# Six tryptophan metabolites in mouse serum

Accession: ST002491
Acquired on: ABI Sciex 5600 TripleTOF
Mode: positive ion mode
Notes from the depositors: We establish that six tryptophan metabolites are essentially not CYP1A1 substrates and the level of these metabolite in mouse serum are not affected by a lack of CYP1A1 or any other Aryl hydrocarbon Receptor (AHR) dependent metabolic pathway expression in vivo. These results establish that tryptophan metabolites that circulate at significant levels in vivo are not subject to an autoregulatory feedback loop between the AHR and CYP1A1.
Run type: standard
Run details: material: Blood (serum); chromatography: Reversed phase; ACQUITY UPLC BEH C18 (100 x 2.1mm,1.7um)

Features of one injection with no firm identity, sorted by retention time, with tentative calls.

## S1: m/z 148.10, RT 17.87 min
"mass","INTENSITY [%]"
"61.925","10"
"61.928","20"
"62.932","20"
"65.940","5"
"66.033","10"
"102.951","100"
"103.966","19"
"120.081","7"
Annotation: Reads as inorganic or metal-containing ion. Confidence 0.80.

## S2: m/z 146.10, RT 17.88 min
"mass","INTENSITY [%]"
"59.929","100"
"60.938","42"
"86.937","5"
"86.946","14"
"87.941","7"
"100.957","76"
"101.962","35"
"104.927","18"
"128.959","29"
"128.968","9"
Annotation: Reads as inorganic or metal-containing ion. Confidence 0.80.

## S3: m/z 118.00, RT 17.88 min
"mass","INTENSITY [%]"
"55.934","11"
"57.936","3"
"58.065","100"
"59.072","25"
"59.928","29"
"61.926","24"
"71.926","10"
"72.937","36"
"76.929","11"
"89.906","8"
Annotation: Reads as inorganic or metal-containing ion. This scan alone may not settle the call. Confidence 0.78.

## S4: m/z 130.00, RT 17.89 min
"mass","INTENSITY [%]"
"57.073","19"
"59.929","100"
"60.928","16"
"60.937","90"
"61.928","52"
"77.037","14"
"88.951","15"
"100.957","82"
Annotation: Reads as inorganic or metal-containing ion. Confidence 0.80.

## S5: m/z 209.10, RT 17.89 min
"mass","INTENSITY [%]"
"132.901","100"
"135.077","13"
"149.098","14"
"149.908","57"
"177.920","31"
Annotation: Reads as inorganic or metal-containing ion. This scan alone may not settle the call. Confidence 0.78.

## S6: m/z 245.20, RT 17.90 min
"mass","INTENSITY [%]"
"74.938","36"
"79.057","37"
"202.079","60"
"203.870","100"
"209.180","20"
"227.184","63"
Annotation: Reads as inorganic or metal-containing ion. This scan alone may not settle the call. Confidence 0.78.

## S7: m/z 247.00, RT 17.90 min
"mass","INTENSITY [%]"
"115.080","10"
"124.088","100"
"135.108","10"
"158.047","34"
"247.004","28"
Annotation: Reads as inorganic or metal-containing ion. This scan alone may not settle the call. Confidence 0.78.

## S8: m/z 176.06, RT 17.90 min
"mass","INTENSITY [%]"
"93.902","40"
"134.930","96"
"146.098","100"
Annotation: Reads as inorganic or metal-containing ion. This scan alone may not settle the call. Confidence 0.78.

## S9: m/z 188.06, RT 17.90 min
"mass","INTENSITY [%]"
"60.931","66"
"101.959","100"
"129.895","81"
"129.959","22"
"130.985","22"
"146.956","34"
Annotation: Reads as inorganic or metal-containing ion. Confidence 0.80.

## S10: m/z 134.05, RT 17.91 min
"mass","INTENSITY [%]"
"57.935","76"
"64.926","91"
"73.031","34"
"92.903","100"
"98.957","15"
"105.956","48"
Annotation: Reads as inorganic or metal-containing ion. Confidence 0.80.

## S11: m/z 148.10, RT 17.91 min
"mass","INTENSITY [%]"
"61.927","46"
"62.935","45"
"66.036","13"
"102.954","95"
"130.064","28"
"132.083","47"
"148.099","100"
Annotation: Reads as inorganic or metal-containing ion. This scan alone may not settle the call. Confidence 0.78.

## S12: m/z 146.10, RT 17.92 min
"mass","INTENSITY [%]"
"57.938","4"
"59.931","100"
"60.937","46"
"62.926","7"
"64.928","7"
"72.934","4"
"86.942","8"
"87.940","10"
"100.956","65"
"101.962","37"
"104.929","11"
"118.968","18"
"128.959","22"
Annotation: Reads as inorganic or metal-containing ion. Confidence 0.80.

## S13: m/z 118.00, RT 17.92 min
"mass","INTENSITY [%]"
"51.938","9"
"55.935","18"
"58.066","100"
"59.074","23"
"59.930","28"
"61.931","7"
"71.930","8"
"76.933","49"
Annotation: Reads as inorganic or metal-containing ion. This scan alone may not settle the call. Confidence 0.78.

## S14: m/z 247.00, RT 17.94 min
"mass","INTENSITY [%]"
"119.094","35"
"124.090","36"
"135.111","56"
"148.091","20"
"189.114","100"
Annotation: Reads as inorganic or metal-containing ion. This scan alone may not settle the call. Confidence 0.78.

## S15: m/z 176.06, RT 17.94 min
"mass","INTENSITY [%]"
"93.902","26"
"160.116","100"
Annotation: Reads as inorganic or metal-containing ion. This scan alone may not settle the call. Confidence 0.78.

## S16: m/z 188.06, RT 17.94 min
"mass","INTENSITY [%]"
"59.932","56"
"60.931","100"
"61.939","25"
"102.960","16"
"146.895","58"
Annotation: Reads as inorganic or metal-containing ion. This scan alone may not settle the call. Confidence 0.78.

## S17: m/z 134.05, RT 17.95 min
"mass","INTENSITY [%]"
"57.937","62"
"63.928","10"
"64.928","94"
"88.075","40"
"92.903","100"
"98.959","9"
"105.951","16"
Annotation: Reads as inorganic or metal-containing ion. Confidence 0.80.

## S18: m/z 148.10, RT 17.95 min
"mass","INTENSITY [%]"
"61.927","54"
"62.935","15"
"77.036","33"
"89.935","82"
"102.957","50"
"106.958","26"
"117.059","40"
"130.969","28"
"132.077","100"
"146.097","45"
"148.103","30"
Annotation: Reads as inorganic or metal-containing ion. This scan alone may not settle the call. Confidence 0.78.

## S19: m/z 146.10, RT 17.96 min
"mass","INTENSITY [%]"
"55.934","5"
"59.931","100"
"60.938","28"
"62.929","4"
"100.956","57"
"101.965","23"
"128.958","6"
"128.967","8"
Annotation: Reads as inorganic or metal-containing ion. Confidence 0.80.
